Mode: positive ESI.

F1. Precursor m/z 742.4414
420.1765(75) C20H26N3O7+
404.1817(102) C20H26N3O6+
386.1706(56) C20H24N3O5+
346.1398(295) C17H20N3O5+
341.2797(79) C19H37N2O3+
339.2644(126) C19H35N2O3+
337.2848(207) C20H37N2O2+
324.2729(61)
323.2693(416) C19H35N2O2+
305.2588(104) C19H33N2O+
220.0605(85) C11H10NO4+
219.0765(116) C11H11N2O3+
195.1743(51) C13H23O+
171.0764(65) C7H11N2O3+
156.1020(209) C8H14NO2+
155.0815(280) C7H11N2O2+
154.1227(71) C9H16NO+
145.0971(167) C6H13N2O2+
142.0862(110) C7H12NO2+
140.1069(595) C8H14NO+
129.1022(1000) C6H13N2O+
100.0757(414) C5H10NO+
Which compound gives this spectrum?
C39H60N5O9+; most likely C39H59N5O9 as [M+H]+. No structure assigned. (p = 0.72). Retention 8.0 min.

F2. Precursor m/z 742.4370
420.1760(89) C20H26N3O7+
404.1818(133) C20H26N3O6+
386.1715(63) C20H24N3O5+
346.1396(226) C17H20N3O5+
341.2803(78) C19H37N2O3+
339.2643(143) C19H35N2O3+
324.2725(126)
323.2692(554) C19H35N2O2+
305.2586(123) C19H33N2O+
220.0608(92)
219.0767(88) C11H11N2O3+
195.1744(69) C13H23O+
171.0765(73) C7H11N2O3+
156.1020(214) C8H14NO2+
155.1260(85)
155.0815(260) C7H11N2O2+
154.1227(251) C9H16NO+
145.0971(194) C6H13N2O2+
140.1070(830) C8H14NO+
130.1056(67)
129.1022(1000) C6H13N2O+
100.0757(373) C5H10NO+
Annotation?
C39H60N5O9+; most likely C39H59N5O9 as [M+H]+. No structure assigned. (p = 0.72). Retention 8.1 min.

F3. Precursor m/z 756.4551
404.1818(178) C20H26N3O6+
386.1707(86) C20H24N3O5+
367.2957(287) C21H39N2O3+
360.1190(294) C17H18N3O6+
353.2798(201) C20H37N2O3+
346.1400(225) C17H20N3O5+
330.1450(56) C17H20N3O4+
323.2693(331) C19H35N2O2+
316.1292(505) C16H18N3O4+
305.2587(77) C19H33N2O+
220.0603(85) C11H10NO4+
219.0766(98) C11H11N2O3+
171.0764(216) C7H11N2O3+
170.1175(129) C9H16NO2+
155.0815(134) C7H11N2O2+
154.1226(90) C9H16NO+
145.0972(520) C6H13N2O2+
140.1070(1000) C8H14NO+
129.1022(527) C6H13N2O+
127.0866(70) C6H11N2O+
126.0913(354) C7H12NO+
100.0757(384) C5H10NO+
Annotation?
C40H62N5O9+; most likely C40H61N5O9 as [M+H]+. No structure assigned. (p = 0.81). Retention 8.0 min.

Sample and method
Species: Streptomyces sp.
MS platform: Q Exactive
Sample metadata: method: C18 reversed phase, positive mode DDA, Q Exactive; time: 14 days; material: culture extract; medium: ISP-2 agar; extract: methanol
Dataset: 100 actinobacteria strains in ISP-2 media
